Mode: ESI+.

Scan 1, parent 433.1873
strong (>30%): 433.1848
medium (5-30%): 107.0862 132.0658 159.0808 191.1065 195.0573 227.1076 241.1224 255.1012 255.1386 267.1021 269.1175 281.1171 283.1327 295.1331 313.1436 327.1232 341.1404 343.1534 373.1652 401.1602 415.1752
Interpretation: Likely formula C23H28O8 ([M+H]+, ion C23H29O8+). Retention time: 463 s.
Peak formulas, by exact mass: 433.1848 C23H29O8+ (precursor); 415.1752 C23H27O7+ (H2O lost); 401.1602 C22H25O7+ (CH4O lost); 373.1652 C21H25O6+ (C2H4O2 lost); 343.1534 C20H23O5+ (C3H6O3 lost); 341.1404 C20H21O5+ (C3H8O3 lost); 327.1232 C19H19O5+; 313.1436 C19H21O4+; 295.1331 C19H19O3+; 283.1327 C18H19O3+; 281.1171 C18H17O3+; 269.1175 C17H17O3+; 267.1021 C17H15O3+; 255.1386 C17H19O2+; 255.1012 C16H15O3+; 241.1224 C16H17O2+; 227.1076 C15H15O2+; 191.1065 C12H15O2+; 159.0808 C11H11O+; 107.0862 C8H11+
Chance of each structure for C23H28O8 [M+H]+: Salvinorin A, COC(=O)C1CC(OC(C)=O)C(=O)C2C1(C)CCC1C(=O)OC(c3ccoc3)CC12C: 0.22; C=C(C)C1CC=C2C(=O)OC(CC(C)(O)C=C3C=C(C=O)C(OC)(C1)O3)C2OC(C)=O (in silico): 0.03; other: 0.75

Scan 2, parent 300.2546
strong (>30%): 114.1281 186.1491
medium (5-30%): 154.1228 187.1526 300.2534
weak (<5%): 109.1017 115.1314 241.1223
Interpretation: Tentative composition C17H34NO3+. Retention time: 465 s.
Peak formulas, by exact mass: 300.2534 C17H34NO3+ (precursor); 186.1491 C10H20NO2+; 154.1228 C9H16NO+; 114.1281 C7H16N+; 109.1017 C8H13+

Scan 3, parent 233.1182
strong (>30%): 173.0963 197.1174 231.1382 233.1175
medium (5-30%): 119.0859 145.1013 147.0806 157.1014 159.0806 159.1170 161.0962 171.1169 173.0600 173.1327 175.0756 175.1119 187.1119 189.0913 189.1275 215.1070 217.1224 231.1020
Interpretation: The ion is C14H17O3+. Retention time: 466 s.
Peak formulas, by exact mass: 233.1175 C14H17O3+ (precursor); 215.1070 C14H15O2+ (H2O lost); 189.1275 C13H17O+ (CO2 lost); 189.0913 C12H13O2+ (C2H4O lost); 187.1119 C13H15O+ (CH2O2 lost); 175.1119 C12H15O+ (C2H2O2 lost); 175.0756 C11H11O2+ (C3H6O lost); 173.0963 C12H13O+ (C2H4O2 lost); 173.0600 C11H9O2+ (C3H8O lost); 171.1169 C13H15+ (CH2O3 lost); 161.0962 C11H13O+ (C3H4O2 lost); 159.1170 C12H15+ (C2H2O3 lost); 159.0806 C11H11O+ (C3H6O2 lost); 157.1014 C12H13+ (C2H4O3 lost); 147.0806 C10H11O+ (C4H6O2 lost); 145.1013 C11H13+ (C3H4O3 lost); 119.0859 C9H11+

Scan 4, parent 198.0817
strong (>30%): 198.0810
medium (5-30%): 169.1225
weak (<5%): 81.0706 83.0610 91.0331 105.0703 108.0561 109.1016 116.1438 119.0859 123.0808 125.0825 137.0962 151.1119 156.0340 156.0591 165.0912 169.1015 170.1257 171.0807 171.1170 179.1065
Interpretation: Tentative composition C7H12N5S+. The call may need more than this one scan. Retention time: 467 s.

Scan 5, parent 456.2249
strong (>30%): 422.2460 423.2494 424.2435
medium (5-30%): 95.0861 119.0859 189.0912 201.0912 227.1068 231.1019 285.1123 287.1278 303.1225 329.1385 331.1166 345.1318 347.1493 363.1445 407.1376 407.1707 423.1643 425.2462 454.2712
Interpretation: Small ions: 119.0859 C9H11+, 95.0861 C7H11+. Retention time: 468 s.

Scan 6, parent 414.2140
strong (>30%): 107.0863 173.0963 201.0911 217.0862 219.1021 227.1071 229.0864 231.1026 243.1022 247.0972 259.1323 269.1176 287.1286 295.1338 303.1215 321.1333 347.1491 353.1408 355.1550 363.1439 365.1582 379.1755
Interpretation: Tentative composition C20H32NO8+. This scan alone may not settle the call. Retention time: 468 s.
Peak formulas, by exact mass: 379.1755 C20H27O7+ (H2O + NH3 lost); 347.1491 C19H23O6+ (CH9NO2 lost); 321.1333 C17H21O6+ (C3H11NO2 lost); 295.1338 C19H19O3+; 287.1286 C17H19O4+; 269.1176 C17H17O3+; 227.1071 C15H15O2+; 219.1021 C13H15O3+; 217.0862 C13H13O3+; 201.0911 C13H13O2+; 173.0963 C12H13O+; 107.0863 C8H11+

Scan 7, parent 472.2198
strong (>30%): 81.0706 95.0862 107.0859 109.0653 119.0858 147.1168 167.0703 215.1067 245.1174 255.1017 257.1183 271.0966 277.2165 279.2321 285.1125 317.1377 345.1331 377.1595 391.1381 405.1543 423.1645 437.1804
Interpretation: Tentative composition C22H34NO10+. Retention time: 469 s.
Peak formulas, by exact mass: 437.1804 C22H29O9+ (H2O + NH3 lost); 423.1645 C21H27O9+ (CH7NO lost); 405.1543 C21H25O8+ (CH9NO2 lost); 391.1381 C20H23O8+ (C2H11NO2 lost); 377.1595 C20H25O7+ (C2H9NO3 lost); 345.1331 C19H21O6+; 279.2321 C18H31O2+; 277.2165 C18H29O2+; 257.1183 C16H17O3+; 255.1017 C16H15O3+; 245.1174 C15H17O3+; 215.1067 C14H15O2+; 167.0703 C9H11O3+; 147.1168 C11H15+; 119.0858 C9H11+; 109.0653 C7H9O+; 107.0859 C8H11+; 95.0862 C7H11+; 81.0706 C6H9+

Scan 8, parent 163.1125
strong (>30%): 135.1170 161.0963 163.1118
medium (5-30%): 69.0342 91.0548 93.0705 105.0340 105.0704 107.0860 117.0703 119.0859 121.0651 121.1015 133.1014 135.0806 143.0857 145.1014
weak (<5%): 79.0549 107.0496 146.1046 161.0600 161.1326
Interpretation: The ion is C11H15O+. Retention time: 470 s.
Peak formulas, by exact mass: 163.1118 C11H15O+ (precursor); 145.1014 C11H13+ (H2O lost); 135.1170 C10H15+ (CO lost); 135.0806 C9H11O+ (C2H4 lost); 133.1014 C10H13+ (CH2O lost); 121.1015 C9H13+ (C2H2O lost); 121.0651 C8H9O+ (C3H6 lost); 119.0859 C9H11+ (C2H4O lost); 117.0703 C9H9+ (C2H6O lost); 107.0860 C8H11+ (C3H4O lost); 107.0496 C7H7O+ (C4H8 lost); 105.0704 C8H9+ (C3H6O lost); 105.0340 C7H5O+ (C4H10 lost); 93.0705 C7H9+ (C4H6O lost); 91.0548 C7H7+ (C4H8O lost); 79.0549 C6H7+ (C5H8O lost); 69.0342 C4H5O+ (C7H10 lost)

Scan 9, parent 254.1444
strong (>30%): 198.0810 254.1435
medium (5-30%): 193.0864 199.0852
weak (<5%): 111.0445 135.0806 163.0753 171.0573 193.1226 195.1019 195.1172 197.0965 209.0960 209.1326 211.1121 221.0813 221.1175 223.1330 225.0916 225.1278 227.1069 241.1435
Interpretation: Likely calcium adduct ion: CaC12H24NO2+. Retention time: 471 s.

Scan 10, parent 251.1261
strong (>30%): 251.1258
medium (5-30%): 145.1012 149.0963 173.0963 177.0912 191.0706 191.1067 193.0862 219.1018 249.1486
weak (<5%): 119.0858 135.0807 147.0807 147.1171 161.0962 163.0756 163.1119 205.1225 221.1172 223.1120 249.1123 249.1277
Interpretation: Likely formula C12H20O4 ([M+Na]+, ion C12H20NaO4+). Retention time: 471 s.
Peak formulas, by exact mass: 251.1258 C12H20NaO4+ (precursor); 191.1067 C12H15O2+ (H5NaO2 lost); 177.0912 C11H13O2+ (CH7NaO2 lost); 173.0963 C12H13O+ (H7NaO3 lost); 163.1119 C11H15O+ (CH5NaO3 lost); 163.0756 C10H11O2+ (C2H9NaO2 lost); 161.0962 C11H13O+ (CH7NaO3 lost); 149.0963 C10H13O+; 147.1171 C11H15+; 147.0807 C10H11O+; 145.1012 C11H13+; 135.0807 C9H11O+; 119.0858 C9H11+

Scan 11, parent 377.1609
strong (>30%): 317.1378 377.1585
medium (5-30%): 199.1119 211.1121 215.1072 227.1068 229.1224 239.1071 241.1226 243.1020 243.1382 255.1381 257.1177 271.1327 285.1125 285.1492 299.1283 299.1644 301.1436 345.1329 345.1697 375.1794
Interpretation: Likely formula C20H24O7 ([M+H]+, ion C20H25O7+). Retention time: 472 s.
Peak formulas, by exact mass: 377.1585 C20H25O7+ (precursor); 345.1329 C19H21O6+ (CH4O lost); 317.1378 C18H21O5+ (C2H4O2 lost); 301.1436 C18H21O4+ (C2H4O3 lost); 299.1644 C19H23O3+ (CH2O4 lost); 299.1283 C18H19O4+ (C2H6O3 lost); 285.1492 C18H21O3+ (C2H4O4 lost); 285.1125 C17H17O4+ (C3H8O3 lost); 271.1327 C17H19O3+; 257.1177 C16H17O3+; 255.1381 C17H19O2+; 243.1382 C16H19O2+; 243.1020 C15H15O3+; 241.1226 C16H17O2+; 239.1071 C16H15O2+; 229.1224 C15H17O2+; 227.1068 C15H15O2+; 215.1072 C14H15O2+; 211.1121 C15H15O+; 199.1119 C14H15O+

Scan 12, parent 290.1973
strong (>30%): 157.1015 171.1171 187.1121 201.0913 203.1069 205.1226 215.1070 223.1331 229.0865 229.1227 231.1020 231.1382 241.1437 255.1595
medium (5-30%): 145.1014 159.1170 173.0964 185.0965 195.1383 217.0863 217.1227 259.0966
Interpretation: Likely formula C14H24O5 ([M+NH4]+, ion C14H28NO5+). Retention time: 472 s.

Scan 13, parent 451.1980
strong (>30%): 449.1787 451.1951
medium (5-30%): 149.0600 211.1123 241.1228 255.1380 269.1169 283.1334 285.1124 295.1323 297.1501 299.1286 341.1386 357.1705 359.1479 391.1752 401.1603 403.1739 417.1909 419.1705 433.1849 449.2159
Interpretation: Likely formula C23H30O9 ([M+H]+, ion C23H31O9+). Retention time: 472 s.
Peak formulas, by exact mass: 451.1951 C23H31O9+ (precursor); 433.1849 C23H29O8+ (H2O lost); 419.1705 C22H27O8+ (CH4O lost); 403.1739 C22H27O7+ (CH4O2 lost); 401.1603 C22H25O7+ (CH6O2 lost); 391.1752 C21H27O7+ (C2H4O2 lost); 359.1479 C20H23O6+ (C3H8O3 lost); 357.1705 C21H25O5+ (C2H6O4 lost); 341.1386 C20H21O5+; 299.1286 C18H19O4+; 297.1501 C19H21O3+; 285.1124 C17H17O4+; 283.1334 C18H19O3+; 269.1169 C17H17O3+; 255.1380 C17H19O2+; 241.1228 C16H17O2+; 211.1123 C15H15O+; 149.0600 C9H9O2+

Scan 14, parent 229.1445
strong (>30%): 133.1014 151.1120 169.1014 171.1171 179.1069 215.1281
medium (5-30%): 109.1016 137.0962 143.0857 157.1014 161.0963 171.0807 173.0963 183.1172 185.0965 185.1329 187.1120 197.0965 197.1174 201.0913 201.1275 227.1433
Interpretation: Tentative composition C12H21O4+. Retention time: 474 s.
Peak formulas, by exact mass: 215.1281 C11H19O4+ (CH2 lost); 197.1174 C11H17O3+ (CH4O lost); 179.1069 C11H15O2+ (CH6O2 lost); 161.0963 C11H13O+ (CH8O3 lost); 157.1014 C12H13+ (H8O4 lost); 151.1120 C10H15O+ (C2H6O3 lost); 143.0857 C11H11+ (CH10O4 lost); 137.0962 C9H13O+ (C3H8O3 lost); 133.1014 C10H13+ (C2H8O4 lost); 109.1016 C8H13+

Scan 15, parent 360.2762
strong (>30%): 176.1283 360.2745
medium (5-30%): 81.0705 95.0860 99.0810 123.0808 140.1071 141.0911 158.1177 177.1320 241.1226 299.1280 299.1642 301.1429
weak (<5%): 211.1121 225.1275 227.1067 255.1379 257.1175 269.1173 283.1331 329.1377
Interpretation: Tentative composition C19H38NO5+. Retention time: 475 s.
Peak formulas, by exact mass: 360.2745 C19H38NO5+ (precursor); 176.1283 C8H18NO3+; 158.1177 C8H16NO2+; 141.0911 C8H13O2+; 140.1071 C8H14NO+; 123.0808 C8H11O+; 99.0810 C6H11O+; 95.0860 C7H11+; 81.0705 C6H9+

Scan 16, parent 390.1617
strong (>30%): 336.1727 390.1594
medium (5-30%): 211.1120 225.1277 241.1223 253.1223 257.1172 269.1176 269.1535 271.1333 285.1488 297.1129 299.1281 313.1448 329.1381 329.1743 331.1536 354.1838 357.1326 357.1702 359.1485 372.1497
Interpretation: Tentative composition C20H25ClN3O3+. Retention time: 475 s.
Peak formulas, by exact mass: 390.1594 C20H25ClN3O3+ (precursor); 372.1497 C20H23ClN3O2+ (H2O lost); 354.1838 C20H24N3O3+ (HCl lost); 336.1727 C20H22N3O2+ (H3ClO lost); 329.1743 C18H23N3O3+•; 285.1488 C18H21O3+; 271.1333 C17H19O3+; 269.1535 C18H21O2+; 269.1176 C17H17O3+; 257.1172 C16H17O3+; 253.1223 C17H17O2+; 241.1223 C16H17O2+; 225.1277 C16H17O+; 211.1120 C15H15O+

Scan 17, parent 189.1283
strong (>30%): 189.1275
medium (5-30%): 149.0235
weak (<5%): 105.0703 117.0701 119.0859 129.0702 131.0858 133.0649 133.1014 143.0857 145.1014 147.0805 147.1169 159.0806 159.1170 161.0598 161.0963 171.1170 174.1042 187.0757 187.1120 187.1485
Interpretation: The ion is C13H17O+. Retention time: 475 s.

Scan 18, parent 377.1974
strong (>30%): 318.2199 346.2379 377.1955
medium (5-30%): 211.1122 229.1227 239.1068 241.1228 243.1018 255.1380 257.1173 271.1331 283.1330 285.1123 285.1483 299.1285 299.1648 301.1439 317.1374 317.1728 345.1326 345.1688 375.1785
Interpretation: Tentative composition C21H29O6+. Retention time: 477 s.
Peak formulas, by exact mass: 377.1955 C21H29O6+ (precursor); 345.1688 C20H25O5+ (CH4O lost); 317.1374 C18H21O5+ (C3H8O lost); 301.1439 C18H21O4+ (C3H8O2 lost); 299.1648 C19H23O3+ (C2H6O3 lost); 299.1285 C18H19O4+ (C3H10O2 lost); 285.1483 C18H21O3+ (C3H8O3 lost); 283.1330 C18H19O3+ (C3H10O3 lost); 271.1331 C17H19O3+; 257.1173 C16H17O3+; 255.1380 C17H19O2+; 243.1018 C15H15O3+; 241.1228 C16H17O2+; 229.1227 C15H17O2+; 211.1122 C15H15O+

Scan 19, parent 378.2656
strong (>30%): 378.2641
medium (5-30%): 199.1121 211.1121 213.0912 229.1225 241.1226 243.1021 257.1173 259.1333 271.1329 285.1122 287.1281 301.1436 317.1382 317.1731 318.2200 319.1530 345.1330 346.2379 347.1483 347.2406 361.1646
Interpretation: The ion is C22H36NO4+. Retention time: 477 s.

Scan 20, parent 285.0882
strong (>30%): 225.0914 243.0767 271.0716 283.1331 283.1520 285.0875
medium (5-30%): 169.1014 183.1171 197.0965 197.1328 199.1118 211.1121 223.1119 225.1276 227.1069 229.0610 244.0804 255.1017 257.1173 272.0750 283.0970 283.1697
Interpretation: Likely formula C15H12N2O4 ([M+H]+, ion C15H13N2O4+). Retention time: 478 s.

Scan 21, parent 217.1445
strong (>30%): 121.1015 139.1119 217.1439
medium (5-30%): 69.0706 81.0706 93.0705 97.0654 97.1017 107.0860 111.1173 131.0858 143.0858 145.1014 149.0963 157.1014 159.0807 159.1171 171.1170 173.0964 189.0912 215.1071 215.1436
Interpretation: [M+H]+ of C11H20O4; a weak lead is 10-Methoxy-10-oxodecanoic acid, COC(=O)CCCCCCCCC(=O)O or something close to it. Retention time: 478 s.
Peak formulas, by exact mass: 217.1439 C11H21O4+ (precursor); 149.0963 C10H13O+ (CH8O3 lost); 145.1014 C11H13+ (H8O4 lost); 139.1119 C9H15O+ (C2H6O3 lost); 131.0858 C10H11+ (CH10O4 lost); 121.1015 C9H13+ (C2H8O4 lost); 111.1173 C8H15+; 107.0860 C8H11+; 97.1017 C7H13+; 97.0654 C6H9O+; 93.0705 C7H9+; 81.0706 C6H9+; 69.0706 C5H9+
Chance of each structure for C11H20O4 [M+H]+: 10-Methoxy-10-oxodecanoic acid, COC(=O)CCCCCCCCC(=O)O: 0.28; Undecanedioic acid, O=C(O)CCCCCCCCCC(=O)O: 0.05; other: 0.67

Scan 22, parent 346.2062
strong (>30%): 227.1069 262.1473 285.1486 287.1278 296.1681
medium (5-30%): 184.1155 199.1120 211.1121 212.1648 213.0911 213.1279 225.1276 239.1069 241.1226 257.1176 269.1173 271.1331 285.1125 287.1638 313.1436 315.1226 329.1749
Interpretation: Tentative composition C17H32NO4S+. Some main peaks are unassigned, so the spectrum may be mixed. Retention time: 479 s.

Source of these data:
Listed for the study as a whole: Synechococcus, environmental samples
Mass spectrometer: Q Exactive HF-X
Preparation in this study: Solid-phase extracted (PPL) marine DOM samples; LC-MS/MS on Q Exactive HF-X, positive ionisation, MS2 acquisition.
Method: positive mode, MS2, Q Exactive HF-X
Study: DOM Interlab-LCMS 2021 - lab 18
